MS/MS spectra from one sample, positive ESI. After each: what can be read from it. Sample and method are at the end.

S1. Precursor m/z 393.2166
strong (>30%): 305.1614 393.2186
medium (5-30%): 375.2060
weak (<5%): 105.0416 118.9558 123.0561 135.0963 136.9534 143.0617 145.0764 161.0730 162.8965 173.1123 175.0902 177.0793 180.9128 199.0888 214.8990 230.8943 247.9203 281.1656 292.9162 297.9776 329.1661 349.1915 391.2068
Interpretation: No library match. Formula candidates: C16H33N4O5S+ (score 0.11, explains 75%). Losses from the precursor: H2O to 375.2060. Elutes at 0.4 min.

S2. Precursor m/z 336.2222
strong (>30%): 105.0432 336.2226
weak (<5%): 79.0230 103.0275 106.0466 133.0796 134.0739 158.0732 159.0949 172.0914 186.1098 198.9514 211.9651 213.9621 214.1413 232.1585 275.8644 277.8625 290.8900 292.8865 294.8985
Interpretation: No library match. Formula candidates: C16H34NO4S+ (score 0.26, explains 43%). Elutes at 0.8 min.

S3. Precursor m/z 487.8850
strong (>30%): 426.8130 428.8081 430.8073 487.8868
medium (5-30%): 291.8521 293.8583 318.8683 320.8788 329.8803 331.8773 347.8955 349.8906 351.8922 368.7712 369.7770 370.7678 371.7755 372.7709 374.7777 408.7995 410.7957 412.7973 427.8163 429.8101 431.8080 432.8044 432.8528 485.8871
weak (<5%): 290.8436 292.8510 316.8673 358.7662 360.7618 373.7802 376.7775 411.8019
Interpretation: Reads as inorganic or metal-containing ion. Estimated probability 0.80. Elutes at 0.8 min.

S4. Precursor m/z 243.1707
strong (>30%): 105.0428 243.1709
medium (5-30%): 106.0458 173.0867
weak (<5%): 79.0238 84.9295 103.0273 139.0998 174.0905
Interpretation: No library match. Formula candidates: C12H23N2O3+ (score 0.30, explains 45%). Elutes at 1.2 min.

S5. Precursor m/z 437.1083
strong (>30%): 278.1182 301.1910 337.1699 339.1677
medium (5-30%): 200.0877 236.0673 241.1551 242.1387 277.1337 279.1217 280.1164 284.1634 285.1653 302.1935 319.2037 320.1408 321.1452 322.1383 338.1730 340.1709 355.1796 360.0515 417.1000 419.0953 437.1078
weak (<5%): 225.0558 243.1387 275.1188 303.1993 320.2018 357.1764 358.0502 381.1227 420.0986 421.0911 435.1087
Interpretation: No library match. No formula scored well. Losses from the precursor: H2O to 419.0953, HF to 417.1000. Elutes at 1.4 min.

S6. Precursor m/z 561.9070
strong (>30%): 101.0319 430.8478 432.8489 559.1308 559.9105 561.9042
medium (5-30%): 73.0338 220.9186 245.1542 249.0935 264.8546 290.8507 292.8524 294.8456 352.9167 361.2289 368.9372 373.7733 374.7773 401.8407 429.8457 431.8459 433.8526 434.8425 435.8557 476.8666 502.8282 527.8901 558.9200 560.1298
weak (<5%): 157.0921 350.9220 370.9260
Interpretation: Reads as inorganic or metal-containing ion. Estimated probability 0.80. Elutes at 1.7 min.

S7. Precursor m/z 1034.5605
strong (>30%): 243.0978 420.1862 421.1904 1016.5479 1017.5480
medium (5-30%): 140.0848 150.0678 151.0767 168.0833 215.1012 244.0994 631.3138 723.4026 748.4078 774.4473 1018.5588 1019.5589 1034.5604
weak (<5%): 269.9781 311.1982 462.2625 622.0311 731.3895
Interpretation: Ion formula probably C52H76N9O13+. Estimated probability 0.51. Elutes at 1.8 min.
Peak formulas, by exact mass: 151.0767 C9H11O2+; 1016.5479 C52H74N9O12+; 1034.5604 C52H76N9O13+ (precursor)

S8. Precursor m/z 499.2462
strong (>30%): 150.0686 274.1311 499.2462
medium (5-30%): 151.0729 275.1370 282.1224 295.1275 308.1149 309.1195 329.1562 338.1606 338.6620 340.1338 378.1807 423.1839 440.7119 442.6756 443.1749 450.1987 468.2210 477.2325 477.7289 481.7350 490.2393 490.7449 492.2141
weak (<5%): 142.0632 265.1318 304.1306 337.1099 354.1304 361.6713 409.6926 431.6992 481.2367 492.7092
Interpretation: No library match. Formula candidates: C27H35N2O7+ (score 0.12, explains 68%). Elutes at 2.8 min.

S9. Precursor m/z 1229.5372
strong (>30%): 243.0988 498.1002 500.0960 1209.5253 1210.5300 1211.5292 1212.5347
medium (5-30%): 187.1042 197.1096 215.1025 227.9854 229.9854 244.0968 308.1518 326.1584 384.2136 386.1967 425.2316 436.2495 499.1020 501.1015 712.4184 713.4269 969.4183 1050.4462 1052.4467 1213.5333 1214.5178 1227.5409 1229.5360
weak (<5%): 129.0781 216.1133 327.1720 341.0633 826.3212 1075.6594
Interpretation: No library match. No formula scored well. Losses from the precursor: H2O to 1211.5292, HF to 1209.5253. Elutes at 3.1 min.

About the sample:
Organism or sample type: Cyanobacteria
Mass spectrometer: maXis
Method: C18 reversed phase, ESI, maXis Q-TOF
Title: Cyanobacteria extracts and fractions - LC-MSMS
Tags: Cyanobacteria
MassIVE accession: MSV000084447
